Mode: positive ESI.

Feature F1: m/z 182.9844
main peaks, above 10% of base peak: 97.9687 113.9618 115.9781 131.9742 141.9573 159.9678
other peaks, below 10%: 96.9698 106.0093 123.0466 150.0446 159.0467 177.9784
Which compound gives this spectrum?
Reads as inorganic or metal-containing ion. RT = 64 s

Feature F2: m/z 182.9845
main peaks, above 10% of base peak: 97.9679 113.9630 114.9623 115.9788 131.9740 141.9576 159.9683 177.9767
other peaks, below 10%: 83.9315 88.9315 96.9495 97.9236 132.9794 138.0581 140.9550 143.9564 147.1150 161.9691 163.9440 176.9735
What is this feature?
Reads as inorganic or metal-containing ion. RT = 65 s

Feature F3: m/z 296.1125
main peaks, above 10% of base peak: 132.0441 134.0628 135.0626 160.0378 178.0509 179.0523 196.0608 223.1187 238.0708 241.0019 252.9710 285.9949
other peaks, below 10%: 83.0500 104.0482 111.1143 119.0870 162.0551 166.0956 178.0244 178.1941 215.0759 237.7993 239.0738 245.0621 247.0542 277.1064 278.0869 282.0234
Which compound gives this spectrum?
Tentative composition C14H18NO6+. RT = 65 s

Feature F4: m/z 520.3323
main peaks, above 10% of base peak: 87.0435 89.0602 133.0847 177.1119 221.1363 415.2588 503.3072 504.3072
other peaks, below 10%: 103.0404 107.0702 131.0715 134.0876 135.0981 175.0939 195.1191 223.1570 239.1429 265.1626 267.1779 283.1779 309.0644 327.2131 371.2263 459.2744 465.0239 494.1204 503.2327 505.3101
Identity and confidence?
[M+NH4]+ of C22H46O12, probably undecaethylene glycol, OCCOCCOCCOCCOCCOCCOCCOCCOCCOCCOCCO. RT = 69 s.
Candidates for C22H46O12 [M+NH4]+, with the chance of each: undecaethylene glycol, OCCOCCOCCOCCOCCOCCOCCOCCOCCOCCOCCO, p=83% | something else, p=17%
Assigned peaks: 87.0435 = C4H7O2+ | 89.0602 = C4H9O2+ | 107.0702 = C4H11O3+ | 133.0847 = C6H13O3+ | 177.1119 = C8H17O4+ | 239.1429 = C17H19O+ | 265.1626 = C12H25O6+ | 267.1779 = C12H27O6+ | 371.2263 = C16H35O9+ | 503.3072 = C22H47O12+

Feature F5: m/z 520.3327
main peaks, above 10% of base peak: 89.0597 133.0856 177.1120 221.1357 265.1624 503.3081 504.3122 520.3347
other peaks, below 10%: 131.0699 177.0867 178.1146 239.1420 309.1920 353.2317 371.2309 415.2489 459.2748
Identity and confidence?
[M+NH4]+ of C22H46O12, probably undecaethylene glycol, OCCOCCOCCOCCOCCOCCOCCOCCOCCOCCOCCO. Class: Organooxygen compounds. RT = 70 s.
Candidates for C22H46O12 [M+NH4]+, with the chance of each: undecaethylene glycol, OCCOCCOCCOCCOCCOCCOCCOCCOCCOCCOCCO, p=83% | something else, p=17%
Assigned peaks: 89.0597 = C4H9O2+ | 131.0699 = C6H11O3+ | 133.0856 = C6H13O3+ | 177.1120 = C8H17O4+ | 239.1420 = C17H19O+ | 265.1624 = C12H25O6+ | 520.3347 = C22H50NO12+ (precursor)

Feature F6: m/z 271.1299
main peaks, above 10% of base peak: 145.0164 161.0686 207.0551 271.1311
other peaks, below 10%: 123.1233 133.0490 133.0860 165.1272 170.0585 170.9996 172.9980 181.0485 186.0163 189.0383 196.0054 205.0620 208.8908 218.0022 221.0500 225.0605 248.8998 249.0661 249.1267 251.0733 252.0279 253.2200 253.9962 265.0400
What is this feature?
Fragments with one fitting formula: 165.1272 C11H17O+, 133.0860 C6H13O3+. Formula: undetermined. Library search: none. RT = 72 s

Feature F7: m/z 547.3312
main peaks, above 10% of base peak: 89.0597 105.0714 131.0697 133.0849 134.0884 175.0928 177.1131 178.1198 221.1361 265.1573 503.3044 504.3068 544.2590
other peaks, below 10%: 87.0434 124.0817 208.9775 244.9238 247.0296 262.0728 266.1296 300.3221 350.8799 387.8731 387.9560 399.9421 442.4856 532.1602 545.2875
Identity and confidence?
[M+H]+ of C24H50O13, probably dodecaethylene glycol, OCCOCCOCCOCCOCCOCCOCCOCCOCCOCCOCCOCCO. Class: Organooxygen compounds. RT = 76 s.
Candidates for C24H50O13 [M+H]+, with the chance of each: dodecaethylene glycol, OCCOCCOCCOCCOCCOCCOCCOCCOCCOCCOCCOCCO, p=82% | OCCOCCOCCOCCOCCOCCCCOCCOCCOCCOCCOCCOO, p=8% | COC(COCCOCCOCCOCCOCCOCCOCCOCCOCCOCCO)OC, p=3% | something else, p=7%
Assigned peaks: 87.0434 = C4H7O2+ | 89.0597 = C4H9O2+ | 131.0697 = C6H11O3+ | 133.0849 = C6H13O3+ | 208.9775 = CH5O12+ | 247.0296 = C5H11O11+ | 265.1573 = C19H21O+ | 503.3044 = C22H47O12+

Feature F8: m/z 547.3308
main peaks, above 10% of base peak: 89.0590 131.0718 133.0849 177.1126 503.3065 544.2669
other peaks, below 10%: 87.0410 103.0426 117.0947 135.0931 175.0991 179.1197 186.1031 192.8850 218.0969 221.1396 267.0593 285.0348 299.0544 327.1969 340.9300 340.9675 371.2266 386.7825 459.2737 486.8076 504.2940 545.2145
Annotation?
[M+H]+ of C24H50O13, probably dodecaethylene glycol, OCCOCCOCCOCCOCCOCCOCCOCCOCCOCCOCCOCCO. Class: Organooxygen compounds. RT = 77 s.
Candidates for C24H50O13 [M+H]+, with the chance of each: dodecaethylene glycol, OCCOCCOCCOCCOCCOCCOCCOCCOCCOCCOCCOCCO, p=83% | OCCOCCOCCOCCOCCOCCCCOCCOCCOCCOCCOCCOO, p=4% | something else, p=13%
Assigned peaks: 89.0590 = C4H9O2+ | 133.0849 = C6H13O3+ | 177.1126 = C8H17O4+ | 371.2266 = C16H35O9+ | 503.3065 = C22H47O12+

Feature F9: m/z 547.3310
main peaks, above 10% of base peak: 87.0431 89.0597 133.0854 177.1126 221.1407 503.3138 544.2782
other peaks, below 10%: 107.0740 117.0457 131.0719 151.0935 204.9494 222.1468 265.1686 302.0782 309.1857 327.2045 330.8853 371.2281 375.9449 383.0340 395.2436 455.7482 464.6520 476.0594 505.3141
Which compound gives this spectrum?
[M+H]+ of C24H50O13, probably dodecaethylene glycol, OCCOCCOCCOCCOCCOCCOCCOCCOCCOCCOCCOCCO. A better scan would help confirm this. RT = 77 s.
Candidates for C24H50O13 [M+H]+, with the chance of each: dodecaethylene glycol, OCCOCCOCCOCCOCCOCCOCCOCCOCCOCCOCCOCCO, p=76% | OCCOCCOCCOCCOCCOCCCCOCCOCCOCCOCCOCCOO, p=4% | something else, p=20%
Assigned peaks: 87.0431 = C4H7O2+ | 89.0597 = C4H9O2+ | 133.0854 = C6H13O3+ | 177.1126 = C8H17O4+ | 371.2281 = C16H35O9+

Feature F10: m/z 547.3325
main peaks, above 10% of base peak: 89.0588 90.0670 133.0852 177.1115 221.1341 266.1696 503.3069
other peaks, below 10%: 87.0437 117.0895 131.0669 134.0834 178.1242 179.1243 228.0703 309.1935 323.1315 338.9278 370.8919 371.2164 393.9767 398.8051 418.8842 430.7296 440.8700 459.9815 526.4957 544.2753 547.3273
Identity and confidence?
[M+H]+ of C24H50O13, probably dodecaethylene glycol, OCCOCCOCCOCCOCCOCCOCCOCCOCCOCCOCCOCCO. Class: Organooxygen compounds. RT = 78 s.
Candidates for C24H50O13 [M+H]+, with the chance of each: dodecaethylene glycol, OCCOCCOCCOCCOCCOCCOCCOCCOCCOCCOCCOCCO, p=82% | something else, p=18%
Assigned peaks: 87.0437 = C4H7O2+ | 89.0588 = C4H9O2+ | 133.0852 = C6H13O3+ | 177.1115 = C8H17O4+ | 503.3069 = C22H47O12+ | 547.3273 = C24H51O13+ (precursor)

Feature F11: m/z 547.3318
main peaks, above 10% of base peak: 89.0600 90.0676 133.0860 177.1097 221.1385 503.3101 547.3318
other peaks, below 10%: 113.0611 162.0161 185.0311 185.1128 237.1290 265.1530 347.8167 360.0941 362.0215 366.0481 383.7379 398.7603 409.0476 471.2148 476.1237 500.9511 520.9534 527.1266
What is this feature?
[M+H]+ of C24H50O13, probably dodecaethylene glycol, OCCOCCOCCOCCOCCOCCOCCOCCOCCOCCOCCOCCO. Class: Organooxygen compounds. RT = 79 s.
Candidates for C24H50O13 [M+H]+, with the chance of each: dodecaethylene glycol, OCCOCCOCCOCCOCCOCCOCCOCCOCCOCCOCCOCCO, p=82% | OCCOCCOCCOCCOCCOCCCCOCCOCCOCCOCCOCCOO, p=4% | something else, p=14%
Assigned peaks: 89.0600 = C4H9O2+ | 133.0860 = C6H13O3+ | 221.1385 = C10H21O5+ | 547.3318 = C24H51O13+ (precursor)

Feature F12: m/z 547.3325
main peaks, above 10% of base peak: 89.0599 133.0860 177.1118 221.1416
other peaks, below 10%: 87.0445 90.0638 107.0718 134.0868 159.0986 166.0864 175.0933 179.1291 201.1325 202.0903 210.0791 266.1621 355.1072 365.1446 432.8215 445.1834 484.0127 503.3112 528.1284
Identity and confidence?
[M+H]+ of C24H50O13, probably dodecaethylene glycol, OCCOCCOCCOCCOCCOCCOCCOCCOCCOCCOCCOCCO. Class: Organooxygen compounds. RT = 81 s.
Candidates for C24H50O13 [M+H]+, with the chance of each: dodecaethylene glycol, OCCOCCOCCOCCOCCOCCOCCOCCOCCOCCOCCOCCO, p=84% | OCCOCCOCCOCCOCCOCCCCOCCOCCOCCOCCOCCOO, p=4% | something else, p=12%
Assigned peaks: 87.0445 = C4H7O2+ | 89.0599 = C4H9O2+ | 133.0860 = C6H13O3+ | 177.1118 = C8H17O4+

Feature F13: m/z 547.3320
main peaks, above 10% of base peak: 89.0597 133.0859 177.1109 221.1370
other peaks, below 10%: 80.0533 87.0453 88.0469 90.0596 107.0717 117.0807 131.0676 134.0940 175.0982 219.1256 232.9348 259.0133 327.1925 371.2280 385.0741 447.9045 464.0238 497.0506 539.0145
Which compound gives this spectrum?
[M+H]+ of C24H50O13; best candidate, uncertain: dodecaethylene glycol, OCCOCCOCCOCCOCCOCCOCCOCCOCCOCCOCCOCCO. RT = 84 s.
Candidates for C24H50O13 [M+H]+, with the chance of each: dodecaethylene glycol, OCCOCCOCCOCCOCCOCCOCCOCCOCCOCCOCCOCCO, p=67% | something else, p=33%
Assigned peaks: 89.0597 = C4H9O2+ | 133.0859 = C6H13O3+ | 177.1109 = C8H17O4+ | 221.1370 = C10H21O5+ | 371.2280 = C16H35O9+

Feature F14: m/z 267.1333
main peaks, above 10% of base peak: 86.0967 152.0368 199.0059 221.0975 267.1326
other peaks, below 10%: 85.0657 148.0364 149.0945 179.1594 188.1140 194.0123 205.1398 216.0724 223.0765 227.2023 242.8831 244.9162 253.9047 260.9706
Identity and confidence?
Fragments with one fitting formula: 86.0967 C5H12N+. Ranked ion formulas (unconfirmed): C13H19N2O4+ (score 0.08, explains 28%). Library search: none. RT = 85 s

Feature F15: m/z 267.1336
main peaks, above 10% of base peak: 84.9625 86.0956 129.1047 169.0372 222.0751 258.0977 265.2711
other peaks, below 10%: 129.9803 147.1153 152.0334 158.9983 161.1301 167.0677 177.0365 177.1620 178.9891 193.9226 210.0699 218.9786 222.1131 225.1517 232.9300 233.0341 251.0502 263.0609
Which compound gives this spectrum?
Tentative composition C13H19N2O4+. RT = 87 s.
Assigned peaks: 86.0956 = C5H12N+ | 152.0334 = C7H6NO3+ | 169.0372 = C7H7NO4+• | 222.0751 = C11H12NO4+ | 222.1131 = C12H16NO3+

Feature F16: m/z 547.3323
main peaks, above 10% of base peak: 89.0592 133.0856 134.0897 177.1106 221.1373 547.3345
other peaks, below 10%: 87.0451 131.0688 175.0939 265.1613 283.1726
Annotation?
[M+H]+ of C24H50O13; best candidate, uncertain: dodecaethylene glycol, OCCOCCOCCOCCOCCOCCOCCOCCOCCOCCOCCOCCO. Class: Organooxygen compounds. RT = 91 s.
Candidates for C24H50O13 [M+H]+, with the chance of each: dodecaethylene glycol, OCCOCCOCCOCCOCCOCCOCCOCCOCCOCCOCCOCCO, p=70% | something else, p=30%
Assigned peaks: 89.0592 = C4H9O2+ | 133.0856 = C6H13O3+ | 177.1106 = C8H17O4+ | 221.1373 = C10H21O5+ | 547.3345 = C24H51O13+ (precursor)

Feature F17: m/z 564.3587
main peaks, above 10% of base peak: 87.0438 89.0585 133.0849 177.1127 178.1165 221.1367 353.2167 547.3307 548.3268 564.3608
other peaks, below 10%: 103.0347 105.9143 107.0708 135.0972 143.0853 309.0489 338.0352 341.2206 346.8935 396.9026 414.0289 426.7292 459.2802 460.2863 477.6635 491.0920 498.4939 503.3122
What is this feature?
[M+NH4]+ of C24H50O13, probably dodecaethylene glycol, OCCOCCOCCOCCOCCOCCOCCOCCOCCOCCOCCOCCO. A better scan would help confirm this. RT = 91 s.
Candidates for C24H50O13 [M+NH4]+, with the chance of each: dodecaethylene glycol, OCCOCCOCCOCCOCCOCCOCCOCCOCCOCCOCCOCCO, p=79% | OCCOCCOCCOCCOCCOCCCCOCCOCCOCCOCCOCCOO, p=3% | something else, p=18%
Assigned peaks: 87.0438 = C4H7O2+ | 89.0585 = C4H9O2+ | 107.0708 = C4H11O3+ | 133.0849 = C6H13O3+ | 143.0853 = C11H11+ | 221.1367 = C10H21O5+ | 459.2802 = C20H43O11+ | 547.3307 = C24H51O13+ | 548.3268 = C23H50NO13+ | 564.3608 = C24H54NO13+ (precursor)

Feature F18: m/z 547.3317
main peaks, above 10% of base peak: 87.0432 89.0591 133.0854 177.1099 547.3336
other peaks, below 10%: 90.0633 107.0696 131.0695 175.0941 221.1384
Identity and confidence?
[M+H]+ of C24H50O13; best candidate, uncertain: dodecaethylene glycol, OCCOCCOCCOCCOCCOCCOCCOCCOCCOCCOCCOCCO. Class: Organooxygen compounds. RT = 92 s.
Candidates for C24H50O13 [M+H]+, with the chance of each: dodecaethylene glycol, OCCOCCOCCOCCOCCOCCOCCOCCOCCOCCOCCOCCO, p=70% | something else, p=30%
Assigned peaks: 87.0432 = C4H7O2+ | 89.0591 = C4H9O2+ | 107.0696 = C4H11O3+ | 131.0695 = C6H11O3+ | 133.0854 = C6H13O3+ | 221.1384 = C10H21O5+ | 547.3336 = C24H51O13+ (precursor)

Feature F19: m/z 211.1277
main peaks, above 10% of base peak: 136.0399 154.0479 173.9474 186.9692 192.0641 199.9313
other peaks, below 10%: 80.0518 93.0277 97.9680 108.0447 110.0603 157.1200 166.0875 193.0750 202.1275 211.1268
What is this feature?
Formula: undetermined. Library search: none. RT = 94 s

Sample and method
Organism or sample type: Homo sapiens
Acquired on: maXis
Run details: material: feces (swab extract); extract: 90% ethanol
Data set: AMG 500 09202016
Tags: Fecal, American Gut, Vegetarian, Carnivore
